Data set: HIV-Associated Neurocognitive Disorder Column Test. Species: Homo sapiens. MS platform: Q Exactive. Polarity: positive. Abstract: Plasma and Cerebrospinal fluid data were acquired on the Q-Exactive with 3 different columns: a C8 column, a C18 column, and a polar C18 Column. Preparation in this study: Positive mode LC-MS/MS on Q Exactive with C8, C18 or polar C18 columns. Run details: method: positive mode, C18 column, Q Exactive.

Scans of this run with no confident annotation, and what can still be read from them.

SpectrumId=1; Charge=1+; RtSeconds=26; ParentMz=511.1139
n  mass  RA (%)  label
1  267.0521  100.0
2  147.9938  18.5  C4H3N3NaS+
3  111.0295  2.3
4  110.0210  12.7
//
Likely formula C8H12N4O3S ([2M+Na]+, ion C16H24N8NaO6S2+). Another ion of the same compound would help confirm this. Estimated probability 0.86.

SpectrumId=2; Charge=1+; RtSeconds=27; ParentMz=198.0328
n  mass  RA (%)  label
1  198.0331  61.1  precursor
2  193.0019  13.8
3  180.0654  6.4
4  179.9906  3.3
5  174.9916  8.2
6  170.0381  100.0  C6H8N3OS+
7  156.0113  2.4
8  152.0704  2.4
9  146.9964  2.2
10  145.0066  15.4  C4H5N2O2S+
11  126.0119  13.1  C4H4N3S+
12  86.0348  2.2
13  56.9650  2.4
//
[M+H-H2O]+ of C7H9N3O3S; best candidate, uncertain: 2-[(2-amino-1,3-thiazole-4-carbonyl)amino]propanoic acid, CC(NC(=O)c1csc(N)n1)C(=O)O. Estimated probability 0.50.
Candidates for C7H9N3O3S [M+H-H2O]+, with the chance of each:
2-[(2-amino-1,3-thiazole-4-carbonyl)amino]propanoic acid, CC(NC(=O)c1csc(N)n1)C(=O)O 0.50
something else 0.50

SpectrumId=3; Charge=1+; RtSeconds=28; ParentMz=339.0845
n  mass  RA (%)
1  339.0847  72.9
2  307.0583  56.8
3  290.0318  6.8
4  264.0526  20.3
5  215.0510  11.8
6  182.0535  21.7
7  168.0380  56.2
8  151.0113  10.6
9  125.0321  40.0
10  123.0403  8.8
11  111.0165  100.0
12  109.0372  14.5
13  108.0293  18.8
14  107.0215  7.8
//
Losses from the precursor: CH4O to 307.0583, C2H5NO2 to 264.0526. Candidate ion formulas, none certain: C11H19N2O8S+ (score 0.29, explains 92%). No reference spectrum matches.

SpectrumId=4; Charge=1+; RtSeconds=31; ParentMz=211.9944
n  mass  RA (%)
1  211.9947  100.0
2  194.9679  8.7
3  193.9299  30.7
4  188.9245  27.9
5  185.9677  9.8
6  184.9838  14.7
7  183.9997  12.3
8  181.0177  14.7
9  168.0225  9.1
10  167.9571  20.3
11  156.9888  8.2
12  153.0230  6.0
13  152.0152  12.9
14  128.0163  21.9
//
Losses from the precursor: NH3 to 194.9679, HCN to 184.9838, CO to 183.9997. Formula: undetermined. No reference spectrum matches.

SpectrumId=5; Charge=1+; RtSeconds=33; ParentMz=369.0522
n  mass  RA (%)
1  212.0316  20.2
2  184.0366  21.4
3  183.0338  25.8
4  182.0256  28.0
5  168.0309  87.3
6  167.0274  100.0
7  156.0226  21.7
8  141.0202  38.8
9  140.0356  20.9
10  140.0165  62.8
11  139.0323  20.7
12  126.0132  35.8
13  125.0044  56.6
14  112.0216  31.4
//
Formula: undetermined. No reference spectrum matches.

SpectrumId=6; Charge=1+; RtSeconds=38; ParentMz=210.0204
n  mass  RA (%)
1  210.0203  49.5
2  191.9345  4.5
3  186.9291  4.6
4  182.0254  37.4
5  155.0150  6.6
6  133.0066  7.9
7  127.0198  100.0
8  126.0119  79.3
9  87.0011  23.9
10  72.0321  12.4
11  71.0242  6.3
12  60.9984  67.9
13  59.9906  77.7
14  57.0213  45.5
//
Losses from the precursor: CO to 182.0254. Formula: undetermined. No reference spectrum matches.

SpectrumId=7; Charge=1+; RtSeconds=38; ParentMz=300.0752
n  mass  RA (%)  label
1  282.0659  5.4  C10H12N5O3S+
2  268.0501  17.2  C9H10N5O3S+
3  254.0338  6.6  C8H8N5O3S+
4  253.0388  89.6  C9H9N4O3S+
5  239.0230  14.2  C8H7N4O3S+
6  236.0226  10.8  C8H6N5O2S+
7  218.0127  12.0
8  193.0177  73.9  C7H5N4OS+
9  166.0067  5.0  C6H4N3OS+
10  165.0226  16.8  C6H5N4S+
11  129.0294  5.1  C4H5N2O3+
12  126.0121  12.9  C4H4N3S+
13  111.0188  100.0  C4H3N2O2+
14  55.0296  17.2  C2H3N2+
//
Likely formula C10H13N5O4S ([M+H]+, ion C10H14N5O4S+). Estimated probability 0.78.

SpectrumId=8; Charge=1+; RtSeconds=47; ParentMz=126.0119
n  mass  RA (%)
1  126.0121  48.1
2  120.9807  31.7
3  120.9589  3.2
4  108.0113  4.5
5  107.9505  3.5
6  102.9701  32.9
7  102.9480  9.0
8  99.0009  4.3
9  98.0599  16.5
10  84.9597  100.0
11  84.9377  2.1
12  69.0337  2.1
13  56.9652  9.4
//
Reads as inorganic or metal-containing ion. Estimated probability 0.80.

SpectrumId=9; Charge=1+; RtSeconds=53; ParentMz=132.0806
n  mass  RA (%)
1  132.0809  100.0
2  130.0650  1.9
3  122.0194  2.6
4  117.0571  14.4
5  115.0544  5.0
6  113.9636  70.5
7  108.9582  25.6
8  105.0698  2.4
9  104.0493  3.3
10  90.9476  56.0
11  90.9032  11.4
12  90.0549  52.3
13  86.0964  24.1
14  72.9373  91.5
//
The ion is C9H10N+. Much of the strong signal is not assigned to this ion.

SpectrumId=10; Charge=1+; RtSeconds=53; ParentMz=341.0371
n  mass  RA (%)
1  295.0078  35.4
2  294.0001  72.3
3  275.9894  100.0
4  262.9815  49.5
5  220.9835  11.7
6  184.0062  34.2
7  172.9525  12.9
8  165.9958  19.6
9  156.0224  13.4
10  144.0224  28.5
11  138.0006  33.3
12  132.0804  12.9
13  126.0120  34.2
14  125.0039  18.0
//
Candidate ion formulas, none certain: C12H13N4O4S2+ (score 0.53, explains 93%). Top candidate: [M+H]+ of C12H12N4O4S2. Under C12H13N4O4S2+: peaks explained: 294.0001 C11H8N3O3S2+, 275.9894 C11H6N3O2S2+, 220.9835 C9H5N2OS2+, 184.0062 C7H6NO3S+, 165.9958 C7H4NO2S+, 156.0224 C5H6N3OS+, 144.0224 C4H6N3OS+, 138.0006 C6H4NOS+, 132.0804 C9H10N+, 126.0120 C4H4N3S+. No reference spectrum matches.

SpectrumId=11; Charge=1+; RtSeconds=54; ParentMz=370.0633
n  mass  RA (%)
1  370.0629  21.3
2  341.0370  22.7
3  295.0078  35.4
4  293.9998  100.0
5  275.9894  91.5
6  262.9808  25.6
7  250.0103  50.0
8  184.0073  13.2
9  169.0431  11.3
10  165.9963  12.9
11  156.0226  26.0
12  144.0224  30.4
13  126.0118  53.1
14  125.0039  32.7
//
Formula: undetermined. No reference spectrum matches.

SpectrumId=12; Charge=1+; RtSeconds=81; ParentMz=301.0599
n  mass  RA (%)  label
1  301.0597  19.9  precursor
2  269.0332  2.8
3  259.0487  6.5  C8H11N4O4S+
4  198.0326  3.7
5  186.0330  100.0  C6H8N3O2S+
6  168.0224  38.8  C6H6N3OS+
7  167.0149  3.0
8  144.0226  14.3  C4H6N3OS+
9  141.0115  18.6  C5H5N2OS+
10  140.9991  4.0
11  126.0119  34.1  C4H4N3S+
12  125.0039  7.0
13  116.0277  3.7
14  74.0239  6.6  C2H4NO2+
//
Best ion formula, uncertain: C10H13N4O5S+. Estimated probability 0.56.

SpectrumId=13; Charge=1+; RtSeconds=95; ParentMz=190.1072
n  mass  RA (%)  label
1  162.0548  100.0
2  149.0230  7.9
3  144.1018  56.8  C7H14NO2+
4  118.0863  4.0
5  72.0810  52.4  C4H10N+
//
The ion is C8H16NO4+. Estimated probability 1.00.

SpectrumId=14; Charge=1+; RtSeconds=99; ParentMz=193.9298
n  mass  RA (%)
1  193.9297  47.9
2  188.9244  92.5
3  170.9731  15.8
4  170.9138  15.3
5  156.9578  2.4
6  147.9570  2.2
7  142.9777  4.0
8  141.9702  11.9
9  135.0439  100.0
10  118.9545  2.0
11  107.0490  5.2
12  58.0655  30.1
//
Formula: undetermined. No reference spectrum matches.

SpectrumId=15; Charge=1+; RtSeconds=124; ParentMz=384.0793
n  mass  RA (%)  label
1  384.0814  22.3  precursor
2  227.0481  51.6  C9H11N2O3S+
3  201.0440  30.3
4  199.0536  44.8  C8H11N2O2S+
5  184.0424  26.1  C8H10NO2S+
6  167.0271  64.9  C7H7N2OS+
7  152.0163  27.7  C7H6NOS+
8  126.0118  50.9  C4H4N3S+
9  125.0043  31.6  C4H3N3S+•
10  124.0215  25.4  C6H6NS+
11  113.0292  44.9
12  112.0214  26.7  C5H6NS+
13  107.0604  20.0  C6H7N2+
14  85.0106  100.0  C4H5S+
//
Likely formula C14H17N5O4S2 ([M+H]+, ion C14H18N5O4S2+). Estimated probability 0.88.
Candidates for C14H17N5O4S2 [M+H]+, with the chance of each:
COCC1=CSC2C(NC(=O)C(=NOC)c3csc(N)n3)C(=O)N2C1 (in silico) 0.11
something else 0.89

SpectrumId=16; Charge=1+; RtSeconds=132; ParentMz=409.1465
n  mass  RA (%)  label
1  409.1473  12.6  precursor
2  274.1413  3.0
3  233.1147  100.0  C12H18NaO3+
4  199.0210  12.1  C6H8NaO6+
5  129.1025  2.0
6  72.0811  4.1
//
Likely formula C18H26O9 ([M+Na]+, ion C18H26NaO9+). Estimated probability 0.90.

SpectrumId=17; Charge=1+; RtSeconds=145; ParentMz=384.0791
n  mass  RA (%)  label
1  384.0791  23.0  precursor
2  227.0483  65.3  C9H11N2O3S+
3  201.0438  32.3
4  199.0533  49.0  C8H11N2O2S+
5  184.0424  23.9  C8H10NO2S+
6  167.0272  63.3  C7H7N2OS+
7  152.0163  24.3  C7H6NOS+
8  126.0119  43.1  C4H4N3S+
9  125.0042  26.6  C4H3N3S+•
10  124.0214  20.7  C6H6NS+
11  113.0292  50.1
12  112.0214  22.6  C5H6NS+
13  107.0602  18.4  C6H7N2+
14  85.0107  100.0  C4H5S+
//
Likely formula C14H17N5O4S2 ([M+H]+, ion C14H18N5O4S2+). Estimated probability 0.88.
Candidates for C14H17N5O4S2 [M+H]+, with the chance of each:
COCC1=CSC2C(NC(=O)C(=NOC)c3csc(N)n3)C(=O)N2C1 (in silico) 0.11
something else 0.89

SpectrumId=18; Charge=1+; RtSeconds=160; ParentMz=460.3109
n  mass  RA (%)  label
1  460.3112  6.8  precursor
2  415.2534  25.1  C18H39O10+
3  371.2283  2.2
4  327.2015  2.4
5  283.1756  3.3
6  221.1378  5.1  C10H21O5+
7  177.1118  25.4  C8H17O4+
8  133.0858  80.3  C6H13O3+
9  131.0703  2.8
10  107.0702  4.1  C4H11O3+
11  89.0596  100.0  C4H9O2+
12  87.0441  6.2  C4H7O2+
13  86.0963  2.6
//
[M+NH4]+ of C20H42O10; best candidate, uncertain: PEG-10EO, CCOCCOCCOCCOCCOCCOCCOCCOCCOCCO. Likely class: Organooxygen compounds. Estimated probability 0.55.
Candidates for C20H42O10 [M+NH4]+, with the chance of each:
PEG-10EO, CCOCCOCCOCCOCCOCCOCCOCCOCCOCCO 0.55
something else 0.45

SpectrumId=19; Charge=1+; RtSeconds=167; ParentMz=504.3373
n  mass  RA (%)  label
1  504.3380  5.1  precursor
2  492.4027  2.5
3  459.2796  13.3  C20H43O11+
4  239.1487  2.2
5  221.1386  2.7
6  177.1119  24.1  C8H17O4+
7  133.0857  78.8  C6H13O3+
8  131.0700  3.8
9  130.0862  2.6
10  107.0701  4.6  C4H11O3+
11  89.0596  100.0  C4H9O2+
12  87.0439  7.1  C4H7O2+
//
[M+NH4]+ of C22H46O11; best candidate, uncertain: CCOCCOCCOCCOCCOCCOCCOCCOCCOCCOCCO. Estimated probability 0.64.
Candidates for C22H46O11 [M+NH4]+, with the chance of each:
CCOCCOCCOCCOCCOCCOCCOCCOCCOCCOCCO 0.64
OCCOCCOCCOCCOCCCCOCCOCCOCCOCCOCCO 0.03
something else 0.33

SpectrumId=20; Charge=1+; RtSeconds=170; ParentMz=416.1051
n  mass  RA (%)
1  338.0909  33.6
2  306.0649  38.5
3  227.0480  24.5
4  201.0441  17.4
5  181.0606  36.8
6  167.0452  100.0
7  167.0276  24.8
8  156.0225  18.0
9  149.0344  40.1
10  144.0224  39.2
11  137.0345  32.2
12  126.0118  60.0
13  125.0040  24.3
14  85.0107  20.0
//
Formula: undetermined. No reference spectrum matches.

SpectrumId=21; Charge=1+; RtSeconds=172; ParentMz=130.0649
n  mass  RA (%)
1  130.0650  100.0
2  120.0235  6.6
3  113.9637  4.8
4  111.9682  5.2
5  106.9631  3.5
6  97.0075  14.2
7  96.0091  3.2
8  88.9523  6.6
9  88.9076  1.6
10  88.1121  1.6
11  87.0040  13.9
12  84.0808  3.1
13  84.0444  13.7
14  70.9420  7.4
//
The ion is C9H8N+. May be an in-source fragment.

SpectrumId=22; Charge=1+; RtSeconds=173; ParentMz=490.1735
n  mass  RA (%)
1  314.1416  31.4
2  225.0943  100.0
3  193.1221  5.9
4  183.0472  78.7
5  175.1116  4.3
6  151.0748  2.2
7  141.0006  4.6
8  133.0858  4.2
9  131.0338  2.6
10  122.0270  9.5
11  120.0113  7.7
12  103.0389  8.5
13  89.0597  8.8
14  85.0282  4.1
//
Losses from the precursor: C6H8O6 to 314.1416. By mass alone: 103.0389 C4H7O3+, 89.0597 C4H9O2+. Candidate ion formulas, none certain: C21H32NO10S+ (score 0.38, explains 98%). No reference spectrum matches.

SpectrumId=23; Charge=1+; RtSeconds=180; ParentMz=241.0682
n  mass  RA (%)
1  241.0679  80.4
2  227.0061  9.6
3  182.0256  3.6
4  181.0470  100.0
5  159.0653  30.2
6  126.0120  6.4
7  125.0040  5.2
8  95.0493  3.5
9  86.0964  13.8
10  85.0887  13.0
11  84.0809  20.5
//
Losses from the precursor: C2H4O2 to 181.0470. By mass alone: 159.0653 C7H11O4+. Formula: undetermined. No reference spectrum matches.

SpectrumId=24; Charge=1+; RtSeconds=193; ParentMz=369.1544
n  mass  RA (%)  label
1  193.1221  100.0  C12H17O2+
2  175.0751  8.2  C11H11O2+
3  165.0909  19.7  C10H13O2+
4  151.0752  48.7  C9H11O2+
5  141.0180  59.5  C6H5O4+
6  131.0338  13.9  C5H7O4+
7  123.0439  13.0  C7H7O2+
8  113.0232  13.7  C5H5O3+
9  103.0387  7.2  C4H7O3+
10  101.0231  6.6  C4H5O3+
11  95.0127  7.3  C5H3O2+
12  85.0284  30.9  C4H5O2+
13  73.0286  14.1  C3H5O2+
14  71.0129  10.0  C3H3O2+
//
Best ion formula, uncertain: C18H25O8+. Estimated probability 0.85.

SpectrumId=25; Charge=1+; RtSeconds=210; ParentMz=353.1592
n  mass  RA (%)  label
1  335.1486  45.4  C18H23O6+
2  317.1395  20.6
3  291.1591  35.8  C17H23O4+
4  257.0808  15.4  C15H13O4+
5  219.1378  77.8  C14H19O2+
6  213.0910  19.4
7  201.1278  14.8  C14H17O+
8  201.0916  15.2  C13H13O2+
9  189.1271  100.0  C13H17O+
10  177.1270  20.2  C12H17O+
11  159.0803  27.7  C11H11O+
12  149.0964  17.3  C10H13O+
13  147.0801  48.9  C10H11O+
14  97.0284  28.3  C5H5O2+
//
Best ion formula, uncertain: C18H25O7+. Estimated probability 0.53.

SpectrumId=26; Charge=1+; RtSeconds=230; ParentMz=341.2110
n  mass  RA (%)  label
1  341.2109  58.5  precursor
2  323.2004  22.1  C22H27O2+
3  305.1896  20.9  C22H25O+
4  281.1898  95.4  C20H25O+
5  280.1812  25.0  C20H24O+•
6  239.1426  16.3  C17H19O+
7  187.1112  23.2  C13H15O+
8  185.0959  100.0  C13H13O+
9  173.0960  15.3  C12H13O+
10  161.0959  94.3  C11H13O+
11  154.1227  14.3
12  135.0803  78.1  C9H11O+
13  121.0644  13.3  C8H9O+
14  107.0853  25.1  C8H11+
//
[M+H-H2O]+ of C22H30O4; best candidate, uncertain: CC(=O)C1(O)CCC2C3CC(C)C4=CC(=O)C=CC4(C)C3C(O)CC21C. Estimated probability 0.51.
Candidates, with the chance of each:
CC(=O)C1(O)CCC2C3CC(C)C4=CC(=O)C=CC4(C)C3C(O)CC21C as [M+H-H2O]+ 0.51
CC1CC2C(C(O)CC3(C)C2CCC3(O)C(O)CO)C2(C)C=CC(=O)C=C12 as [M+H-2H2O]+ 0.05
CC(=O)C1(O)CCC2C3CCC4=CC(=O)C(C)=CC4(C)C3C(O)CC21C as [M+H-H2O]+ 0.05
something else 0.39

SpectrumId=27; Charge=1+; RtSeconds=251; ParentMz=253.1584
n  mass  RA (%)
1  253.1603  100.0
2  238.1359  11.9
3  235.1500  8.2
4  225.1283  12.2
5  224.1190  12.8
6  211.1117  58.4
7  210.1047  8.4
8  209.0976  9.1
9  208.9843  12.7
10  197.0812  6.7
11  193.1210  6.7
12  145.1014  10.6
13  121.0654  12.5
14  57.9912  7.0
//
Losses from the precursor: C2H4 to 225.1283, C3H6 to 211.1117. Candidate ion formulas, none certain: C18H21O+ (score 0.80, explains 28%). Under C18H21O+: main product ions: 211.1117 C15H15O+, 145.1014 C11H13+, 121.0654 C8H9O+. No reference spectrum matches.

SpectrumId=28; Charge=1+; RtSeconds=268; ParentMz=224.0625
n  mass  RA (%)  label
1  224.0629  100.0  precursor
2  200.9723  4.0
3  197.0520  5.8  C9H7F2N2O+
4  182.0893  4.8
5  177.9560  2.5
6  174.9934  0.8
7  169.0568  2.2  C8H7F2N2+
8  156.9823  0.9
9  155.9747  3.5
10  155.0301  14.3  C8H5F2O+
11  154.0462  8.8  C8H6F2N+
12  153.9591  0.9
13  127.0352  26.2  C7H5F2+
14  70.0402  3.5
//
Tentatively 1-(2,4-difluorophenyl)-2-(1,2,4-triazol-1-yl)ethanone, O=C(Cn1cncn1)c1ccc(F)cc1F or a related isomer (C10H7F2N3O, [M+H]+). Estimated probability 0.52.
Candidates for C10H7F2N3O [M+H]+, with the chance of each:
1-(2,4-difluorophenyl)-2-(1,2,4-triazol-1-yl)ethanone, O=C(Cn1cncn1)c1ccc(F)cc1F 0.34
1-(2,5-difluorophenyl)-2-(1,2,4-triazol-1-yl)ethanone, O=C(Cn1cncn1)c1cc(F)ccc1F 0.03
1-(2,6-difluorophenyl)-2-(1,2,4-triazol-1-yl)ethanone, O=C(Cn1cncn1)c1c(F)cccc1F 0.03
something else 0.60

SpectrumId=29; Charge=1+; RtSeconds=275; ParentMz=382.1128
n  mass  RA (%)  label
1  364.1010  33.6  C16H13F3N5O2+
2  336.0918  5.2
3  313.0791  100.0  C14H12F3N2O3+
4  295.0681  48.7  C14H10F3N2O2+
5  278.0662  14.0  C14H9F3N2O+•
6  277.0537  4.9
7  270.0738  16.0  C13H11F3NO2+
8  224.0649  3.5
9  208.0674  13.7  C10H8F2N3+
10  159.0561  16.8  C6H8FN2O2+
11  157.0406  12.3  C6H6FN2O2+
12  142.0533  7.0
13  127.0352  67.6  C7H5F2+
14  70.0402  34.6
//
Best ion formula, uncertain: C16H15F3N5O3+. Estimated probability 0.67.
